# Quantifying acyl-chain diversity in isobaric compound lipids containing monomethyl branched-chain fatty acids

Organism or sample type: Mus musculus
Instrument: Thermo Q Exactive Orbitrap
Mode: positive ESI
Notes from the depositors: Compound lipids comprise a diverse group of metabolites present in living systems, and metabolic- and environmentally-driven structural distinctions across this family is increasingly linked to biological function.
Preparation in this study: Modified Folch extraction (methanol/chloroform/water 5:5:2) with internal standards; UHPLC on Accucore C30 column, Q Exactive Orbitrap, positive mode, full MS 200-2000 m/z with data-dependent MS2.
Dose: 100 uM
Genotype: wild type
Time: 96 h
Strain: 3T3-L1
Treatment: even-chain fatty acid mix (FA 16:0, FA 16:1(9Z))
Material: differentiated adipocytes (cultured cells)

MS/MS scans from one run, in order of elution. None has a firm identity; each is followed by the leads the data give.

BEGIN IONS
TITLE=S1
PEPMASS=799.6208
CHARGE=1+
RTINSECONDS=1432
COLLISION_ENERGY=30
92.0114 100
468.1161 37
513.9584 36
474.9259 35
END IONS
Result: Composition C48H88KO6+; not identified further. This ion alone may not settle the call. Much of the strong signal is not assigned to this ion.

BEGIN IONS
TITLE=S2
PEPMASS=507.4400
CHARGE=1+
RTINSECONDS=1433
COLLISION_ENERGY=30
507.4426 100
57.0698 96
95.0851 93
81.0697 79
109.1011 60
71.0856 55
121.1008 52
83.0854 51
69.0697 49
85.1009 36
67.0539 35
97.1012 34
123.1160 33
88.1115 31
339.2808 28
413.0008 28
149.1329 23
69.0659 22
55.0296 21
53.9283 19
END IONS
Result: By mass alone: 123.1160 C9H15+, 121.1008 C9H13+, 109.1011 C8H13+, 97.1012 C7H13+, 95.0851 C7H11+, 88.1115 C5H14N+, 85.1009 C6H13+, 83.0854 C6H11+, 81.0697 C6H9+, 71.0856 C5H11+, 69.0697 C5H9+, 67.0539 C5H7+, 57.0698 C4H9+.

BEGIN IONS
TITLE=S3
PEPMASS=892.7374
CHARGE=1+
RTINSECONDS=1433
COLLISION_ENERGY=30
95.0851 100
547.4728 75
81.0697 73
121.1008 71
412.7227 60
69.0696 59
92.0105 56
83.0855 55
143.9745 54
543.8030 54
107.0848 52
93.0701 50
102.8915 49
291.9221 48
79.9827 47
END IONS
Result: Best ion formula, uncertain: C57H98NO6+.
Fragment ions: 69.0696 C5H9+ | 81.0697 C6H9+ | 83.0855 C6H11+ | 93.0701 C7H9+ | 95.0851 C7H11+ | 107.0848 C8H11+ | 121.1008 C9H13+ | 547.4728 C38H61NO+•

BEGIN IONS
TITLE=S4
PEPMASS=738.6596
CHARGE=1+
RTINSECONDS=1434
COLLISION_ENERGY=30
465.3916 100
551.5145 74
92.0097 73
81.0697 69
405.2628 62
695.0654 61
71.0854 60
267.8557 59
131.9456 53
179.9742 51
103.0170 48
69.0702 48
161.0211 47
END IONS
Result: Best ion formula, uncertain: C45H88NO6+.

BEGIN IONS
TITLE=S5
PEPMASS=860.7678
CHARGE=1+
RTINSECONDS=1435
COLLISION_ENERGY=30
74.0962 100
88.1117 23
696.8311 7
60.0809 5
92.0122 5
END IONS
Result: Best ion formula, uncertain: C54H102NO6+.

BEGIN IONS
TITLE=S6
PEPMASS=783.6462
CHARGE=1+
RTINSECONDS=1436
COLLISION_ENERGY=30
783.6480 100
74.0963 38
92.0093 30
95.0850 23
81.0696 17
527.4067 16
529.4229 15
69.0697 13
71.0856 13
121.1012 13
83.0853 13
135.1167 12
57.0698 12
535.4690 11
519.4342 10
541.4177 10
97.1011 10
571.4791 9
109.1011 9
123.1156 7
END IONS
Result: Composition C48H88NaO6+; not identified further.
Fragment ions: 57.0698 C4H9+ | 69.0697 C5H9+ | 71.0856 C5H11+ | 81.0696 C6H9+ | 83.0853 C6H11+ | 95.0850 C7H11+ | 97.1011 C7H13+ | 109.1011 C8H13+ | 121.1012 C9H13+ | 123.1156 C9H15+ | 135.1167 C10H15+ | 527.4067 C32H56NaO4+ | 783.6480 C48H88NaO6+ (precursor)

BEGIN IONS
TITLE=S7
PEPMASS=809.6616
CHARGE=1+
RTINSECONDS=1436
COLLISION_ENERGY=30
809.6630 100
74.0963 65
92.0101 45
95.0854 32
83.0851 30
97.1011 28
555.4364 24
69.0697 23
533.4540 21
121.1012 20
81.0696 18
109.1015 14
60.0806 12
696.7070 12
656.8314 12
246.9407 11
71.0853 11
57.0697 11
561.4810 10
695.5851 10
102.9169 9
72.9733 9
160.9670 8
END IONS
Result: Composition C50H90NaO6+; not identified further.
Fragment ions: 57.0697 C4H9+ | 69.0697 C5H9+ | 71.0853 C5H11+ | 81.0696 C6H9+ | 83.0851 C6H11+ | 95.0854 C7H11+ | 97.1011 C7H13+ | 109.1015 C8H13+ | 121.1012 C9H13+ | 555.4364 C34H60NaO4+ | 809.6630 C50H90NaO6+ (precursor)

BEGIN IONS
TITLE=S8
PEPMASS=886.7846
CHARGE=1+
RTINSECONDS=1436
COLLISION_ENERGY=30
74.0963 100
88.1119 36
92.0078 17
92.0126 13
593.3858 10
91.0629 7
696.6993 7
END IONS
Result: Best ion formula, uncertain: C56H104NO6+.
Fragment ions: 696.6993 C48H90NO+

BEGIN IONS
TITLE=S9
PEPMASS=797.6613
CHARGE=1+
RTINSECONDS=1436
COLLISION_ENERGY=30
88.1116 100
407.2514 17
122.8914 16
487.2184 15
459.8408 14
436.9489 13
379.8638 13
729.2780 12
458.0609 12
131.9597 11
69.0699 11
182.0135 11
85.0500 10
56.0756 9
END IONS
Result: Composition C49H90NaO6+; not identified further. A better scan would help confirm this. Much of the strong signal is not assigned to this ion.

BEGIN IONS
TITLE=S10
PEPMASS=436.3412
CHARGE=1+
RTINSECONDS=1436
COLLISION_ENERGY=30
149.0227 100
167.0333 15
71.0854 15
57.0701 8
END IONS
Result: C26H46NO4+; most likely C26H42O4 as [M+NH4]+. No structure assigned.
Fragment ions: 57.0701 C4H9+ | 71.0854 C5H11+ | 149.0227 C8H5O3+ | 167.0333 C8H7O4+
Structure candidates for C26H42O4 [M+NH4]+, most likely first: 0.11 Dinonyl phthalate, CCCCCCCCCOC(=O)c1ccccc1C(=O)OCCCCCCCCC | 0.05 Octyl decyl phthalate, CCCCCCCCCCOC(=O)c1ccccc1C(=O)OCCCCCCCC | 0.04 1-O-heptyl 2-O-undecyl benzene-1,2-dicarboxylate, CCCCCCCCCCCOC(=O)c1ccccc1C(=O)OCCCCCCC | 0.03 bis(2-ethylheptyl) benzene-1,2-dicarboxylate, CCCCCC(CC)COC(=O)c1ccccc1C(=O)OCC(CC)CCCCC | 0.77 not listed

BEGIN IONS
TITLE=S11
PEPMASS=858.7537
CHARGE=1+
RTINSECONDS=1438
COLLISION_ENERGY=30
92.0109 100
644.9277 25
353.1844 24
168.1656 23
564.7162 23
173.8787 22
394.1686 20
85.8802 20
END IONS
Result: Best ion formula, uncertain: C54H100NO6+.

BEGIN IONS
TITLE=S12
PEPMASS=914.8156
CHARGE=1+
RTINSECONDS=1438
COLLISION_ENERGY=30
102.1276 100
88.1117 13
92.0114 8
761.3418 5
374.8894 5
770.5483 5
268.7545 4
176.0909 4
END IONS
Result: Best ion formula, uncertain: C58H108NO6+. A better scan would help confirm this.
Fragment ions: 176.0909 C7H14NO4+

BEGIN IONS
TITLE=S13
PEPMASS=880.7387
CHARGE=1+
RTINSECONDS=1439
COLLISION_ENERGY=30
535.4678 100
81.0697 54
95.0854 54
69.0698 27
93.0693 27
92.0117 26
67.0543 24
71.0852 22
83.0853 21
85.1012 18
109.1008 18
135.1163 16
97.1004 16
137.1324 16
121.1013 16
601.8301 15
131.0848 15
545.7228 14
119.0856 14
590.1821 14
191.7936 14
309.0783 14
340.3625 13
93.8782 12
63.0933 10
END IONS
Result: Composition C56H98NO6+; not identified further.
Fragment ions: 67.0543 C5H7+ | 69.0698 C5H9+ | 71.0852 C5H11+ | 81.0697 C6H9+ | 83.0853 C6H11+ | 85.1012 C6H13+ | 93.0693 C7H9+ | 95.0854 C7H11+ | 97.1004 C7H13+ | 109.1008 C8H13+ | 119.0856 C9H11+ | 121.1013 C9H13+ | 131.0848 C10H11+ | 135.1163 C10H15+ | 137.1324 C10H17+

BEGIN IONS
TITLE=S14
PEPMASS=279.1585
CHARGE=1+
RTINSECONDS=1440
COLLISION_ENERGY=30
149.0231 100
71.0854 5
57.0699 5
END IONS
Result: Tentatively MEHP, CCCCC(CC)COC(=O)c1ccccc1C(=O)O (C16H22O4, [M+H]+).
Fragment ions: 57.0699 C4H9+ | 71.0854 C5H11+ | 149.0231 C8H5O3+
Structure candidates for C16H22O4 [M+H]+, most likely first: 0.67 MEHP, CCCCC(CC)COC(=O)c1ccccc1C(=O)O | 0.04 Octyl hydrogen phthalate, CCCCCCCCOC(=O)c1ccccc1C(=O)O | 0.29 not listed

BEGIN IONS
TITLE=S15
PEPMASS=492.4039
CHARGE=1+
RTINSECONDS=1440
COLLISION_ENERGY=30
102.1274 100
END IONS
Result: Best ion formula, uncertain: C30H54NO4+.

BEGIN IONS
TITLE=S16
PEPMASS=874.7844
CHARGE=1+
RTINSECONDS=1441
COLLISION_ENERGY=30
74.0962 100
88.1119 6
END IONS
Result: Best ion formula, uncertain: C55H104NO6+.

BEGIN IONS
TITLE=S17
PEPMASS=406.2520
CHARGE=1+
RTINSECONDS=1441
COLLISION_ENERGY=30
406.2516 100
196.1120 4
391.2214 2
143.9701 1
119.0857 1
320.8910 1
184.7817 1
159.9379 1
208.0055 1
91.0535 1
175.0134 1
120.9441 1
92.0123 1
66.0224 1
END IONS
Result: [M+H]+ of C30H31N, probably diAMS, CC(C)(c1ccccc1)c1ccc(Nc2ccc(C(C)(C)c3ccccc3)cc2)cc1.

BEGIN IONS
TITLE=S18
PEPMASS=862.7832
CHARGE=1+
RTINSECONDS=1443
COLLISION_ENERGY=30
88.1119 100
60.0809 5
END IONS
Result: Best ion formula, uncertain: C54H104NO6+.

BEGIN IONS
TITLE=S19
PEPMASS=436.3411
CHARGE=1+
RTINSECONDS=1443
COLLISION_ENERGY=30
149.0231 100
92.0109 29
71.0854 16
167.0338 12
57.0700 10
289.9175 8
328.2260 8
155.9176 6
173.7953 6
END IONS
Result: C26H46NO4+; most likely C26H42O4 as [M+NH4]+. No structure assigned.
Fragment ions: 57.0700 C4H9+ | 71.0854 C5H11+ | 149.0231 C8H5O3+ | 167.0338 C8H7O4+
Structure candidates for C26H42O4 [M+NH4]+, most likely first: 0.11 Dinonyl phthalate, CCCCCCCCCOC(=O)c1ccccc1C(=O)OCCCCCCCCC | 0.05 Octyl decyl phthalate, CCCCCCCCCCOC(=O)c1ccccc1C(=O)OCCCCCCCC | 0.04 1-O-heptyl 2-O-undecyl benzene-1,2-dicarboxylate, CCCCCCCCCCCOC(=O)c1ccccc1C(=O)OCCCCCCC | 0.03 bis(2-ethylheptyl) benzene-1,2-dicarboxylate, CCCCCC(CC)COC(=O)c1ccccc1C(=O)OCC(CC)CCCCC | 0.77 not listed
